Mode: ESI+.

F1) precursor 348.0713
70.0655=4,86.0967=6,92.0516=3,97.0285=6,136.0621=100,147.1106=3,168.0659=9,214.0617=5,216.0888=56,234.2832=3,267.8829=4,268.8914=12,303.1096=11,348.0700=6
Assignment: Reads as inorganic or metal-containing ion. This scan alone may not settle the call. RT 0.5 min.

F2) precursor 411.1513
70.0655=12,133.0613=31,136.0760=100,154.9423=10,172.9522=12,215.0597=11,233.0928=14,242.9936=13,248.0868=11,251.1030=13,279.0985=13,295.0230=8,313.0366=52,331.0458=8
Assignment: [M+H]+ of C17H22N4O8; a weak lead is Tyr-Asp-Asn, NC(=O)CC(NC(=O)C(CC(=O)O)NC(=O)C(N)Cc1ccc(O)cc1)C(=O)O or something close to it. Likely class: Polypeptides. RT 0.5 min.
Peaks:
  70.0655 C4H8N+
  133.0613 C4H9N2O3+
  136.0760 C8H10NO+
  233.0928 C12H13N2O3+
  251.1030 C12H15N2O4+
  279.0985 C13H15N2O5+
Ranked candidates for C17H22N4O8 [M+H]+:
  Tyr-Asp-Asn, NC(=O)CC(NC(=O)C(CC(=O)O)NC(=O)C(N)Cc1ccc(O)cc1)C(=O)O (0.66)
  other (0.34)

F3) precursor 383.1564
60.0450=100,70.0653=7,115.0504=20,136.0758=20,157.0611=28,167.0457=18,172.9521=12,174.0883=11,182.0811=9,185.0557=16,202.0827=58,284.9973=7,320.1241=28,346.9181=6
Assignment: [M+H]+ of C16H22N4O7; a weak lead is Ser-Asn-Tyr, NC(=O)CC(NC(=O)C(N)CO)C(=O)NC(Cc1ccc(O)cc1)C(=O)O or something close to it. Likely class: Polypeptides. RT 0.5 min.
Peaks:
  60.0450 C2H6NO+
  70.0653 C4H8N+
  115.0504 C4H7N2O2+
  136.0758 C8H10NO+
  157.0611 C6H9N2O3+
  167.0457 C7H7N2O3+
  174.0883 C6H12N3O3+
  182.0811 C9H12NO3+
  185.0557 C7H9N2O4+
  202.0827 C7H12N3O4+
  320.1241 C15H18N3O5+ (CH5NO2 lost)
Ranked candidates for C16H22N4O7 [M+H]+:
  Ser-Asn-Tyr, NC(=O)CC(NC(=O)C(N)CO)C(=O)NC(Cc1ccc(O)cc1)C(=O)O (0.63)
  other (0.37)

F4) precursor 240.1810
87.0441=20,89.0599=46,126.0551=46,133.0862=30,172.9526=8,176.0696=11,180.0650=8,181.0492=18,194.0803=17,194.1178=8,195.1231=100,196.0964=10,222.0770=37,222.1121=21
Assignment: The ion is C10H26NO5+. This scan alone may not settle the call. RT 0.5 min.

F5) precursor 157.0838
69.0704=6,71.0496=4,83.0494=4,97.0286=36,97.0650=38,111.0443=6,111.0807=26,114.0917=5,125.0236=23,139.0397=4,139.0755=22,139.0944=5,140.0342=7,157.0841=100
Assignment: Ion formula probably C6H14NaO3+. This spectrum alone may not be enough to confirm it. RT 0.5 min.

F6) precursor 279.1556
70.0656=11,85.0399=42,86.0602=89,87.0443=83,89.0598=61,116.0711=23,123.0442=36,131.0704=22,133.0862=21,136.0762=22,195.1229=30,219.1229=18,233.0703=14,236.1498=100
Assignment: Ion formula probably C11H23N2O6+. Likely class: Carboxylic acids and derivatives. RT 0.5 min.
Peaks:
  70.0656 C4H8N+
  85.0399 C3H5N2O+
  86.0602 C4H8NO+
  87.0443 C4H7O2+
  89.0598 C4H9O2+
  116.0711 C5H10NO2+
  123.0442 C7H7O2+
  131.0704 C6H11O3+
  133.0862 C6H13O3+
  136.0762 C8H10NO+
  195.1229 C8H19O5+ (C3H4N2O lost)
  219.1229 C10H19O5+ (CH4N2O lost)
  236.1498 C10H22NO5+ (HNCO lost)

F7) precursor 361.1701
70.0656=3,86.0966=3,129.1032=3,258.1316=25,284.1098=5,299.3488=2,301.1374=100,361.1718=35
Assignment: Formula candidates: C18H25N4O2S+ (score 0.17, explains 78%). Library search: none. RT 0.5 min.

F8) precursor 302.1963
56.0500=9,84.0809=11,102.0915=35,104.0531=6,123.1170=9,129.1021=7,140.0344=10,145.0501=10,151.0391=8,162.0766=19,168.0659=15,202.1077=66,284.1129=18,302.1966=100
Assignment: Ion C15H28NO5+, likely [M+H]+ of C15H27NO5; structure open. This scan alone may not settle the call. RT 0.5 min.
Peaks:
  56.0500 C3H6N+
  84.0809 C5H10N+
  102.0915 C5H12NO+
  123.1170 C9H15+
  140.0344 C6H6NO3+
  145.0501 C6H9O4+
  151.0391 C8H7O3+
  162.0766 C6H12NO4+
  202.1077 C9H16NO4+
  302.1966 precursor
Ranked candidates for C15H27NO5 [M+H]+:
  CC1(C)CC(OC(=O)CCC(=O)O)CC(C)(C)N1CCO (0.46)
  CC1(C)CC(O)CC(C)(C)N1CCOC(=O)CCC(=O)O (0.03)
  CCON1C(C)(C)CC(OC(=O)CCC(=O)O)CC1(C)C (0.03)
  other (0.48)

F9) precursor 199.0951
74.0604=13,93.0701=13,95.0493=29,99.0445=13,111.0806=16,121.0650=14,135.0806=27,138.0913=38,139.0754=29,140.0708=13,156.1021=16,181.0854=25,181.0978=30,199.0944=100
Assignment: Ion formula probably C8H16NaO4+. Another ion of the same compound would help confirm this. RT 0.5 min.

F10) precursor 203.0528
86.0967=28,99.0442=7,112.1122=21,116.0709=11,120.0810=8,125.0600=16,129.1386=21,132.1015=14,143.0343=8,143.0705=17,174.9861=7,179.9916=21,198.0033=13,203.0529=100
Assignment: No formula scored well. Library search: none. RT 0.5 min.

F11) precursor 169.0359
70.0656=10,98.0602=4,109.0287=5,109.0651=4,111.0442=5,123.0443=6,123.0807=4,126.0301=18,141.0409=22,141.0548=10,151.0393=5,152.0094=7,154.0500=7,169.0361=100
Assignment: Likely Uric acid, O=c1[nH]c(=O)c2[nH]c(O)nc2[nH]1 or a close isomer (C5H4N4O3, [M+H]+). RT 0.5 min.

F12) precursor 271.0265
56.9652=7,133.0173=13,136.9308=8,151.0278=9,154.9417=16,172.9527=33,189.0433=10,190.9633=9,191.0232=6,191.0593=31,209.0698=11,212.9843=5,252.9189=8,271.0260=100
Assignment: Losses from the precursor: HPO3 to 191.0593. No formula scored well. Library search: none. RT 0.6 min.

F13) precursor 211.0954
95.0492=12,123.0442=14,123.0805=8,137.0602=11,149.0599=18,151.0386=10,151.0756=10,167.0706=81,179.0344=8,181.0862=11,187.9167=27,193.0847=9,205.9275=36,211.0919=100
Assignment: Losses from the precursor: H2O to 193.0847. Low-mass fragments fit 137.0602 C8H9O2+, 123.0805 C8H11O+, 123.0442 C7H7O2+, 95.0492 C6H7O+. No formula scored well. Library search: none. RT 0.6 min.

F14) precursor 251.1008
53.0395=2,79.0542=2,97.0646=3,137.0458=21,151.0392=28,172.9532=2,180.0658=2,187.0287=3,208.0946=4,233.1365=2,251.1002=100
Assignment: Losses from the precursor: HNCO to 208.0946. Low-mass fragments fit 97.0646 C6H9O+, 79.0542 C6H7+. No formula scored well. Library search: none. RT 0.6 min.

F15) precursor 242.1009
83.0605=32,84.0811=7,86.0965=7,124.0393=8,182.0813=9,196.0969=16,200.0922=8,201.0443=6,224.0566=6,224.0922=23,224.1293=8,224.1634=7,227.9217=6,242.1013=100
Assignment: Low-mass fragments fit 124.0393 C6H6NO2+, 86.0965 C5H12N+, 84.0811 C5H10N+, 83.0605 C4H7N2+. Possible markers: 86.0965 (leucine or isoleucine immonium), 84.0811 (lysine or pipecolate immonium). No formula scored well. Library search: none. RT 0.6 min.

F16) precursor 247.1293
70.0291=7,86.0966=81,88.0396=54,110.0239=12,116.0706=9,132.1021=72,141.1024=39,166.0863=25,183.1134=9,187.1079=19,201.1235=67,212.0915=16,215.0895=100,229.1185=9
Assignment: Ion C10H19N2O5+, likely [M+H]+ of C10H18N2O5; structure open. Likely class: Carboxylic acids and derivatives. RT 0.6 min.
Peaks:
  70.0291 C3H4NO+
  86.0966 C5H12N+
  88.0396 C3H6NO2+
  110.0239 C5H4NO2+
  116.0706 C5H10NO2+
  132.1021 C6H14NO2+
  141.1024 C7H13N2O+
  166.0863 C9H12NO2+ (CH7NO3 lost)
  183.1134 C9H15N2O2+ (CH2O2 + H2O lost)
  187.1079 C8H15N2O3+ (C2H4O2 lost)
  201.1235 C9H17N2O3+ (CH2O2 lost)
  212.0915 C10H14NO4+ (H2O + NH3 lost)
  229.1185 C10H17N2O4+ (H2O lost)
Ranked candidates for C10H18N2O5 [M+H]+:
  Asp-Ile, CCC(C)C(NC(=O)C(N)CC(=O)O)C(=O)O (0.16)
  aspartylleucine, CC(C)CC(NC(=O)C(N)CC(=O)O)C(=O)O (0.10)
  other (0.74)

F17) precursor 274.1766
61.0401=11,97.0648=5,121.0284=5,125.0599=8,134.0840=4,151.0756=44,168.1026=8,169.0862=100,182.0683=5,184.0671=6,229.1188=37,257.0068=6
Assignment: Losses from the precursor: C2H7N to 229.1188. Formula candidates: C12H24N3O4+ (score 0.80, explains 85%). The first would be C12H23N3O4 as [M+H]+. If C12H24N3O4+: peaks explained: 229.1188 C10H17N2O4+, 169.0862 C9H13O3+, 168.1026 C9H14NO2+, 151.0756 C9H11O2+, 125.0599 C7H9O2+, 121.0284 C7H5O2+, 97.0648 C6H9O+. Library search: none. RT 0.6 min.

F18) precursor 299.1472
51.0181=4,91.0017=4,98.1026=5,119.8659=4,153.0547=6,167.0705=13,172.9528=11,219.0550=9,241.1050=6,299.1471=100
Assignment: Ion formula probably C13H24NaO6+. This scan alone may not settle the call. RT 0.6 min.

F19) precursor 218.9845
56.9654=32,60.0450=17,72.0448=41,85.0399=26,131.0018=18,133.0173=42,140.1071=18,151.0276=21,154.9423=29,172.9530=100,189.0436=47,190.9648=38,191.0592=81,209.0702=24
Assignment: No formula scored well. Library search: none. RT 0.7 min.

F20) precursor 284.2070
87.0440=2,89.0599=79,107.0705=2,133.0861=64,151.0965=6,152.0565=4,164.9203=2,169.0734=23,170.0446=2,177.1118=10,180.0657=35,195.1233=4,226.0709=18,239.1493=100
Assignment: Tentatively 3,6,9,12,15-Pentaoxaheptadecan-1-ol, CCOCCOCCOCCOCCOCCO (C12H26O6, [M+NH4]+). Likely class: Organooxygen compounds. RT 0.7 min.
Peaks:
  89.0599 C4H9O2+
  133.0861 C6H13O3+
  151.0965 C6H15O4+
  195.1233 C8H19O5+ (C4H11NO lost)
  239.1493 C10H23O6+ (C2H7N lost)
Ranked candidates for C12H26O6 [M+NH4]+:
  3,6,9,12,15-Pentaoxaheptadecan-1-ol, CCOCCOCCOCCOCCOCCO (0.52)
  other (0.48)

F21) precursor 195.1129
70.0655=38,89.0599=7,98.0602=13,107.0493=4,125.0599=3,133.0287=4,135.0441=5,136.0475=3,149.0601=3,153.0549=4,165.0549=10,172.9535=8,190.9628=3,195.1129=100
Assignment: Ion C10H15N2O2+, likely [M+H]+ of C10H14N2O2; structure open. RT 0.7 min.
Peaks:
  70.0655 C4H8N+
  98.0602 C5H8NO+ (C5H7NO lost)
  107.0493 C7H7O+ (C3H8N2O lost)
  125.0599 C7H9O2+ (C3H6N2 lost)
  135.0441 C8H7O2+ (C2H8N2 lost)
  149.0601 C9H9O2+ (CH6N2 lost)
  195.1129 precursor
Ranked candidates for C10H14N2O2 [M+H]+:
  O=C1C2CCCN2C(=O)C2CCCN12 (0.41)
  C=CCC1NC(=O)C2CCCN2C1=O (0.06)
  other (0.53)

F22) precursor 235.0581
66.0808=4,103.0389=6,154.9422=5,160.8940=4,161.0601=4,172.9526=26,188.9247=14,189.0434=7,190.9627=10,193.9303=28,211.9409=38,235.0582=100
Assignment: The ion is C10H12NaO5+. Another ion of the same compound would help confirm this. RT 0.7 min.

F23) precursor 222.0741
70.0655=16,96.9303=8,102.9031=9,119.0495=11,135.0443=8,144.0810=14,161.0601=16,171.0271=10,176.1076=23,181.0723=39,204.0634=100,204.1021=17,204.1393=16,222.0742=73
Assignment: Losses from the precursor: H2O to 204.0634. Low-mass fragments fit 70.0655 C4H8N+. Possible markers: 70.0655 (proline immonium). No formula scored well. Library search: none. RT 0.7 min.

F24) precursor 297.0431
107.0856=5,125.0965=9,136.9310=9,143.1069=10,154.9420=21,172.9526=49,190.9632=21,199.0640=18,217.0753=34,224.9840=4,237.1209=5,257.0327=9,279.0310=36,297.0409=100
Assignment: Low-mass fragments fit 107.0856 C8H11+. No formula scored well. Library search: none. RT 0.7 min.

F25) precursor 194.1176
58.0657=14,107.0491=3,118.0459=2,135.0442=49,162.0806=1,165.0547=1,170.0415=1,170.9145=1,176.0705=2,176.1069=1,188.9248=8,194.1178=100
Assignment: [M]+ of C11H16NO2; a weak lead is (4-carboxyphenyl)methyl-trimethylazanium, C[N+](C)(C)Cc1ccc(C(=O)O)cc1 or something close to it. RT 0.7 min.
Peaks:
  58.0657 C3H8N+
  107.0491 C7H7O+ (C4H9NO lost)
  135.0442 C8H7O2+ (C3H9N lost)
  194.1178 precursor
Ranked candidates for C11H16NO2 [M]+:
  (4-carboxyphenyl)methyl-trimethylazanium, C[N+](C)(C)Cc1ccc(C(=O)O)cc1 (0.50)
  (3-carboxyphenyl)methyl-trimethylazanium, C[N+](C)(C)Cc1cccc(C(=O)O)c1 (0.06)
  other (0.44)

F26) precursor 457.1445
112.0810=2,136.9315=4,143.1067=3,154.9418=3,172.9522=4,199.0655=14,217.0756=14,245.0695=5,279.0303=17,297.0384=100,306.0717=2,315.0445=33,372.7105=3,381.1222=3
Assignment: No formula scored well. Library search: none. RT 0.7 min.

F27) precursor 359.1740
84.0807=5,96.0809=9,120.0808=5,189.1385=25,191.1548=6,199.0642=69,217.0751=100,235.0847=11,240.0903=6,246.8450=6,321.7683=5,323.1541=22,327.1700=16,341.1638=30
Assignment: Losses from the precursor: H2O to 341.1638, 2 H2O to 323.1541. Low-mass fragments fit 120.0808 C8H10N+, 96.0809 C6H10N+, 84.0807 C5H10N+. No formula scored well. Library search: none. RT 0.8 min.

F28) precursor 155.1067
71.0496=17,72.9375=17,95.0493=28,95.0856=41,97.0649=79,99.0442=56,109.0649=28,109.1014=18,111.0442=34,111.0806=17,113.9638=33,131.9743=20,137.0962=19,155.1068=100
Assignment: Ion C9H15O2+, likely [M+H]+ of C9H14O2; structure open. RT 0.8 min.
Peaks:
  71.0496 C4H7O+ (C5H8O lost)
  95.0493 C6H7O+ (C3H8O lost)
  95.0856 C7H11+ (C2H4O2 lost)
  97.0649 C6H9O+ (C3H6O lost)
  99.0442 C5H7O2+ (C4H8 lost)
  109.0649 C7H9O+ (C2H6O lost)
  109.1014 C8H13+ (CH2O2 lost)
  111.0442 C6H7O2+ (C3H8 lost)
  111.0806 C7H11O+ (C2H4O lost)
  137.0962 C9H13O+ (H2O lost)
  155.1068 precursor

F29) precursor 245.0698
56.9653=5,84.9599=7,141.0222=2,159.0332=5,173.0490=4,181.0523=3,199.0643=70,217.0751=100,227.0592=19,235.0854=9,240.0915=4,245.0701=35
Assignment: Reads as metal adduct ion. RT 0.8 min.

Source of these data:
Sample origin: Homo sapiens
Mass spectrometer: Q Exactive
Study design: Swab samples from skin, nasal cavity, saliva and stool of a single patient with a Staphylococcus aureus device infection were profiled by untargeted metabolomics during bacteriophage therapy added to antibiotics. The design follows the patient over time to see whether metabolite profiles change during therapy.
Material: saliva swab
Extract: methanol-water (4:1)
Method: C18 reverse phase, positive ESI, Q Exactive
Treatment: bacteriophage therapy with antibiotics
Clinical group: Staphylococcus aureus device infection
Time: day 10
Data set: Bacteriophage
